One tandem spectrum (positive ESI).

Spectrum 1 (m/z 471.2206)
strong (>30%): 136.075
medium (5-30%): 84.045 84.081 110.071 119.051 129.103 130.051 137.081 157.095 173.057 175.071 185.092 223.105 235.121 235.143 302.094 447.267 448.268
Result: Fragments with one fitting formula: 84.081 C5H10N+, 84.045 C4H6NO+. tR 78 s.

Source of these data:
Source given for the study: food metagenome
Acquired on: maXis
This injection: extract: ethanol; method: C18 reversed-phase UHPLC, maXis Impact, positive mode; material: beef
Title: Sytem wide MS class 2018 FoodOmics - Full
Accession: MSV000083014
